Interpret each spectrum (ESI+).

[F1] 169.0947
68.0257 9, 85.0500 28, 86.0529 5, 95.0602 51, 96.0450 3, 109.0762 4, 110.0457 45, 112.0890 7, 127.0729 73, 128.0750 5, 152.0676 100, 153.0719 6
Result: [M+H]+ of C4H8N8; best candidate, uncertain: 2-(4,6-diamino-1,3,5-triazin-2-yl)guanidine, NC(N)=Nc1nc(N)nc(N)n1. Confidence 0.66. Observed at 19 s.
Candidates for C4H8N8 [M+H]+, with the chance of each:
  2-(4,6-diamino-1,3,5-triazin-2-yl)guanidine, NC(N)=Nc1nc(N)nc(N)n1 66%
  none of these 34%

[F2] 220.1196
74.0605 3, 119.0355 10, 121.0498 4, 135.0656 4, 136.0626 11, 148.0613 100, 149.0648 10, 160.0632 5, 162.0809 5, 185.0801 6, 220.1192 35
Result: [M+H]+ of C10H13N5O; best candidate, uncertain: Zeatin, CC(=CCNc1nc[nH]c2ncnc1-2)CO. Likely class: Imidazopyrimidines. Confidence 0.58. Observed at 20 s.
Candidates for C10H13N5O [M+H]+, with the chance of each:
  Zeatin, CC(=CCNc1nc[nH]c2ncnc1-2)CO 58%
  3-ethyl-1-(7H-purin-6-yl)azetidin-3-ol, CCC1(O)CN(c2ncnc3nc[nH]c23)C1 9%
  none of these 33%
Peak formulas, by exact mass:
  119.0355 C5H3N4+
  135.0656 C6H7N4+ loss of C4H7NO
  136.0626 C5H6N5+ loss of C5H8O
  148.0613 C6H6N5+ loss of C4H8O
  220.1192 C10H14N5O+ (precursor)

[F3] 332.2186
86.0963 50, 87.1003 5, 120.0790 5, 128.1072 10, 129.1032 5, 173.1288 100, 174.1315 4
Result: [M+H]+ of C15H29N3O5; a weak lead is Ser-Ile-Leu, CCC(C)C(NC(=O)C(N)CO)C(=O)NC(CC(C)C)C(=O)O or something close to it. Likely class: Carboxylic acids and derivatives. Confidence 0.51. Observed at 174 s.
Candidates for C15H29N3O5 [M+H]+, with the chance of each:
  Ser-Ile-Ile, CCC(C)C(NC(=O)C(NC(=O)C(N)CO)C(C)CC)C(=O)O 16%
  Ser-Ile-Leu, CCC(C)C(NC(=O)C(N)CO)C(=O)NC(CC(C)C)C(=O)O 10%
  Ser-Leu-Leu, CC(C)CC(NC(=O)C(CC(C)C)NC(=O)C(N)CO)C(=O)O 4%
  Ser-Leu-Ile, CCC(C)C(NC(=O)C(CC(C)C)NC(=O)C(N)CO)C(=O)O 4%
  none of these 66%
Peak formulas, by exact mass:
  86.0963 C5H12N+
  128.1072 C7H14NO+
  129.1032 C6H13N2O+
  173.1288 C8H17N2O2+

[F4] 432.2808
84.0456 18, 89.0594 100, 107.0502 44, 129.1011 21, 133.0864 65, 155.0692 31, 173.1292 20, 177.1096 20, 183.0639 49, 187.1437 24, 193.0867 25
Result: [M+NH4]+ of C18H38O10, probably Nonaethylene glycol, OCCOCCOCCOCCOCCOCCOCCOCCOCCO. Likely class: Organooxygen compounds. Confidence 0.72. Observed at 178 s.
Candidates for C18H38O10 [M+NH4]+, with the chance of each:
  Nonaethylene glycol, OCCOCCOCCOCCOCCOCCOCCOCCOCCO 72%
  none of these 28%
Peak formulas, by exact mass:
  89.0594 C4H9O2+ from *CCOCCO
  107.0502 C7H7O+
  133.0864 C6H13O3+ from *CCOCCOCCO
  155.0692 C8H11O3+
  183.0639 C9H11O4+
  193.0867 C11H13O3+

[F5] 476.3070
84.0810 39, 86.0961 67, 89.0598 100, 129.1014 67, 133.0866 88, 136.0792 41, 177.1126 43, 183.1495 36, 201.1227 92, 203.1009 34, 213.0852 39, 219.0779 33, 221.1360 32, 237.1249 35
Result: Tentative composition C20H46NO11+. This scan alone may not settle the call. Some main peaks are unassigned, so the spectrum may be mixed. Observed at 186 s.

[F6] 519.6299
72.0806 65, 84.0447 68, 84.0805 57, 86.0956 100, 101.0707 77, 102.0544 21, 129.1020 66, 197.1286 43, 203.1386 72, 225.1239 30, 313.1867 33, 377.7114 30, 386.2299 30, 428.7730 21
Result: Low-mass fragments fit 102.0544 C4H8NO2+, 101.0707 C4H9N2O+, 86.0956 C5H12N+, 84.0805 C5H10N+, 84.0447 C4H6NO+, 72.0806 C4H10N+. Often a marker: 86.0956 (leucine or isoleucine immonium), 84.0805 (lysine or pipecolate immonium), 84.0447 (glutamate or glutamine fragment); isomers are possible. No confident formula. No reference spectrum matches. Observed at 189 s.

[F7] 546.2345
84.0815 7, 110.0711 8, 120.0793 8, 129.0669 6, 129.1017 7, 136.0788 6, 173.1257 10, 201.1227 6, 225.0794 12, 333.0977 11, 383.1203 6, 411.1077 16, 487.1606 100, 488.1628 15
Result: Precursor loses C3H9N to 487.1606. Low-mass fragments fit 84.0815 C5H10N+. No confident formula. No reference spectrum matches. Observed at 201 s.

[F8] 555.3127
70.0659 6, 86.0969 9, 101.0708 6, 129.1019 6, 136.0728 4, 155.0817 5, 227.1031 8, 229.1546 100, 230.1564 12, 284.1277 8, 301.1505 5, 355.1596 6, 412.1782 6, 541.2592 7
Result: Low-mass fragments fit 101.0708 C4H9N2O+, 86.0969 C5H12N+, 70.0659 C4H8N+. No confident formula. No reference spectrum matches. Observed at 205 s.

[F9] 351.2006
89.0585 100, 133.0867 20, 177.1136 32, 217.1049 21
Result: Tentative composition C16H31O8+. Confidence 0.68. Observed at 212 s.
Candidates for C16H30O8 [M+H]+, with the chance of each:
  CC(OCCOCCOCCOC(C)OCC1CO1)OCC1CO1 27%
  none of these 73%
Peak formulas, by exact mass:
  89.0585 C4H9O2+
  133.0867 C6H13O3+
  217.1049 C10H17O5+

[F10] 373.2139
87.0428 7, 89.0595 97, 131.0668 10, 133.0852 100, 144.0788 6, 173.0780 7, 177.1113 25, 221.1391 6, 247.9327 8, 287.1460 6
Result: Reads as magnesium adduct ion (MgC17H35NO4S+). Confidence 0.54. Observed at 215 s.

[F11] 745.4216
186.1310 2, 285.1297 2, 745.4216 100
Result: Tentative composition C32H66NaO17+. This scan alone may not settle the call. Observed at 217 s.

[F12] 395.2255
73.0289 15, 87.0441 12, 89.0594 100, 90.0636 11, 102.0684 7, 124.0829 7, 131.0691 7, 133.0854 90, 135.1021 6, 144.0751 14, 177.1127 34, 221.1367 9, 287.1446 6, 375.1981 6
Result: Reads as magnesium adduct ion (MgC18H33N3O5+). Confidence 0.52. Observed at 219 s.

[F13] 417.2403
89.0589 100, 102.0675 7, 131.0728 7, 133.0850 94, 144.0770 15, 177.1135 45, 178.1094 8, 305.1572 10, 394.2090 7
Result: Reads as magnesium adduct ion (MgC13H37N4O9+). Confidence 0.59. Observed at 223 s.

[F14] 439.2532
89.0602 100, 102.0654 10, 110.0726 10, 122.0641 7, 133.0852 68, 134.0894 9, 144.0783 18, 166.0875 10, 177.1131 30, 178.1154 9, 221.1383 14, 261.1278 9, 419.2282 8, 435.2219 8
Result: Low-mass fragments fit 89.0602 C4H9O2+. Often a marker: 89.0602 (polyethylene glycol unit); isomers are possible. No confident formula. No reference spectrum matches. Observed at 227 s.

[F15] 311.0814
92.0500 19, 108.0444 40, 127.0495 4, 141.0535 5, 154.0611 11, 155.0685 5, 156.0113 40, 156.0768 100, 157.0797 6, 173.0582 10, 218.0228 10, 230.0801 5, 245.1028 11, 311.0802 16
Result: [M+H]+ of C12H14N4O4S, probably Sulfadimethoxine, COc1cc(NS(=O)(=O)c2ccc(N)cc2)nc(OC)n1. Likely class: Benzene and substituted derivatives. Confidence 0.79. Observed at 228 s.
Candidates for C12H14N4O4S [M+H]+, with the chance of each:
  Sulfadimethoxine, COc1cc(NS(=O)(=O)c2ccc(N)cc2)nc(OC)n1 79%
  sulphamoprine, COc1cc(OC)nc(NS(=O)(=O)c2ccc(N)cc2)n1 9%
  Sulfadoxine, COc1ncnc(NS(=O)(=O)c2ccc(N)cc2)c1OC 5%
  none of these 7%
Peak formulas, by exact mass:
  92.0500 C6H6N+ from *c1ccc(N)cc1
  108.0444 C6H6NO+
  127.0495 C5H7N2O2+
  141.0535 C7H9O3+
  154.0611 C6H8N3O2+ from *Nc1cc(OC)nc(OC)n1
  156.0113 C6H6NO2S+ from *S(=O)(=O)c1ccc(N)cc1
  156.0768 C6H10N3O2+ from *Nc1cc(OC)nc(OC)n1
  218.0228 C6H8N3O4S+ from *S(=O)(=O)Nc1cc(OC)nc(OC)n1
  245.1028 C12H13N4O2+ loss of H2O2S
  311.0802 C12H15N4O4S+ (precursor)

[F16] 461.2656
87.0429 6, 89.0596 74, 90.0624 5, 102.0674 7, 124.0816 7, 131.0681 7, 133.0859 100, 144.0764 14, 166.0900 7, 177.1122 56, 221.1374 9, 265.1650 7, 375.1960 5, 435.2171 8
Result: Low-mass fragments fit 89.0596 C4H9O2+, 87.0429 C4H7O2+. Often a marker: 89.0596 (polyethylene glycol unit); isomers are possible. No confident formula. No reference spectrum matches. Observed at 229 s.

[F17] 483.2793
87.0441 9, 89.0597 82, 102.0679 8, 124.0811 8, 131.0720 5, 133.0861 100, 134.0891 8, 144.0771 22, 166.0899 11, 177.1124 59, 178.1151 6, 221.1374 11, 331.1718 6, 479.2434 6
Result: Low-mass fragments fit 89.0597 C4H9O2+, 87.0441 C4H7O2+. Often a marker: 89.0597 (polyethylene glycol unit); isomers are possible. No confident formula. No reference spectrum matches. Observed at 231 s.

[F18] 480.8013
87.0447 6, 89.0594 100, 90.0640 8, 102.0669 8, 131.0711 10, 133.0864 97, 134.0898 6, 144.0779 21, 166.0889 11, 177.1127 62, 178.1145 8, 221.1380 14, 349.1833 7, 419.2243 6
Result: Low-mass fragments fit 89.0594 C4H9O2+, 87.0447 C4H7O2+. Often a marker: 89.0594 (polyethylene glycol unit); isomers are possible. No confident formula. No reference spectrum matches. Observed at 232 s.

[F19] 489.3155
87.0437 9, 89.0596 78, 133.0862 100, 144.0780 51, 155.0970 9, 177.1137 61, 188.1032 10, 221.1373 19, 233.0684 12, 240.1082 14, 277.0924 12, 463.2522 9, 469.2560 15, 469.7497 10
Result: Low-mass fragments fit 89.0596 C4H9O2+, 87.0437 C4H7O2+. Often a marker: 89.0596 (polyethylene glycol unit); isomers are possible. Ranked ion formulas (unconfirmed): C24H45N2O8+ (85% of fragment height). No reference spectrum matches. Observed at 232 s.

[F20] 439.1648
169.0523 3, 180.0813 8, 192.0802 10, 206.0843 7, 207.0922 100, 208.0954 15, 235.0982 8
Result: [M+H]+ of C22H23ClN6O2; a weak lead is CC(O)CCc1nc(Cl)c(CO)n1Cc1ccc(-c2ccccc2-c2nn[nH]n2)cc1 or something close to it. Confidence 0.52. Observed at 235 s.
Candidates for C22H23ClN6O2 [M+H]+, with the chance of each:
  CC(O)CCc1nc(Cl)c(CO)n1Cc1ccc(-c2ccccc2-c2nn[nH]n2)cc1 41%
  CCCC(O)c1nc(Cl)c(CO)n1Cc1ccc(-c2ccccc2-c2nn[nH]n2)cc1 6%
  none of these 53%
Peak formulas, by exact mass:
  180.0813 C13H10N+
  192.0802 C14H10N+

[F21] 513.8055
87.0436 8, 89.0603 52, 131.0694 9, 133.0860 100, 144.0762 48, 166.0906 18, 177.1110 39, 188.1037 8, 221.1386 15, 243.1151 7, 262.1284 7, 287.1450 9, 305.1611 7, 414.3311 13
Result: Low-mass fragments fit 89.0603 C4H9O2+, 87.0436 C4H7O2+. Often a marker: 89.0603 (polyethylene glycol unit); isomers are possible. No confident formula. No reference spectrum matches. Observed at 235 s.

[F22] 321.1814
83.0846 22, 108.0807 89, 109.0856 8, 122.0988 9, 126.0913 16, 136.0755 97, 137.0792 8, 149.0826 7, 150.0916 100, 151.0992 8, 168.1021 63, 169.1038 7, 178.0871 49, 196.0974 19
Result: C17H25N2O4+; most likely C17H24N2O4 as [M+H]+. No structure assigned. Confidence 0.88. Observed at 235 s.
Peak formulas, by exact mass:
  83.0846 C6H11+
  108.0807 C7H10N+
  126.0913 C7H12NO+
  136.0755 C8H10NO+
  150.0916 C9H12NO+
  168.1021 C9H14NO2+
  178.0871 C10H12NO2+
  196.0974 C10H14NO3+

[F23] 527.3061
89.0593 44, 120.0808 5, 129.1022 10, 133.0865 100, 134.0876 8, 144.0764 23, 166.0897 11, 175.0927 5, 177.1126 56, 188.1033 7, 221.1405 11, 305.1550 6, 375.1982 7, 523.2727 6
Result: Low-mass fragments fit 120.0808 C8H10N+, 89.0593 C4H9O2+. Often a marker: 89.0593 (polyethylene glycol unit); isomers are possible. No confident formula. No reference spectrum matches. Observed at 238 s.

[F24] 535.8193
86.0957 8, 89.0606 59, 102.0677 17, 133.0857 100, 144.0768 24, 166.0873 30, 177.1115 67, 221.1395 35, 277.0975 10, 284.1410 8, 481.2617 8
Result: Low-mass fragments fit 89.0606 C4H9O2+, 86.0957 C5H12N+. Often a marker: 89.0606 (polyethylene glycol unit); isomers are possible. No confident formula. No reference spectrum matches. Observed at 238 s.

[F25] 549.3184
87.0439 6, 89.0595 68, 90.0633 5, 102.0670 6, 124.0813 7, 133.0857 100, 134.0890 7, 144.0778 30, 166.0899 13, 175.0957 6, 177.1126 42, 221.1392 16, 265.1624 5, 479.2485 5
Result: Low-mass fragments fit 89.0595 C4H9O2+, 87.0439 C4H7O2+. Often a marker: 89.0595 (polyethylene glycol unit); isomers are possible. No confident formula. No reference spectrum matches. Observed at 240 s.

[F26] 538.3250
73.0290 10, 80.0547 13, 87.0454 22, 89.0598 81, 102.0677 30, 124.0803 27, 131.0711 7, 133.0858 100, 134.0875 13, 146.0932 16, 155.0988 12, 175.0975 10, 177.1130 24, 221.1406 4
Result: Low-mass fragments fit 89.0598 C4H9O2+, 87.0454 C4H7O2+, 73.0290 C3H5O2+. Often a marker: 89.0598 (polyethylene glycol unit); isomers are possible. No confident formula. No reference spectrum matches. Observed at 240 s.

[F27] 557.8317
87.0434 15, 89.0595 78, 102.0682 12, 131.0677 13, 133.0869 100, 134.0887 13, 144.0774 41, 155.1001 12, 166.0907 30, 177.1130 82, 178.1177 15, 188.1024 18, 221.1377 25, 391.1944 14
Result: Low-mass fragments fit 89.0595 C4H9O2+, 87.0434 C4H7O2+. Often a marker: 89.0595 (polyethylene glycol unit); isomers are possible. No confident formula. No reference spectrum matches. Observed at 240 s.

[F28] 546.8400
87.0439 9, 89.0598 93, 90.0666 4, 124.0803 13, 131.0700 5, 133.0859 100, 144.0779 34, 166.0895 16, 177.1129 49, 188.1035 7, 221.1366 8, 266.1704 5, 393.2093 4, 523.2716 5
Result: Low-mass fragments fit 89.0598 C4H9O2+, 87.0439 C4H7O2+. Often a marker: 89.0598 (polyethylene glycol unit); isomers are possible. No confident formula. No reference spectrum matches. Observed at 240 s.

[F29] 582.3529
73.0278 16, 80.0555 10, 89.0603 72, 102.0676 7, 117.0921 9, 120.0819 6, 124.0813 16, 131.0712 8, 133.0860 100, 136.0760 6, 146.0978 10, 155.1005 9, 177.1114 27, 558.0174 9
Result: Low-mass fragments fit 117.0921 C6H13O2+, 89.0603 C4H9O2+, 73.0278 C3H5O2+. Often a marker: 89.0603 (polyethylene glycol unit); isomers are possible. No confident formula. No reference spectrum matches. Observed at 245 s.

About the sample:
Organism: Homo sapiens
MS platform: maXis
Preparation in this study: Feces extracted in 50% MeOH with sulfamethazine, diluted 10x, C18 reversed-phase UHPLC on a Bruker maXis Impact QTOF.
Sample: treatment: no buffer; method: C18 RP-UHPLC, Bruker maXis Impact; material: feces; extract: 50% methanol; clinical group: HIV infection with opioid and methamphetamine addiction
Data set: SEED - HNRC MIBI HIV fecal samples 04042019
Keywords: CMI, SEED, HIV, fecal, Human
MassIVE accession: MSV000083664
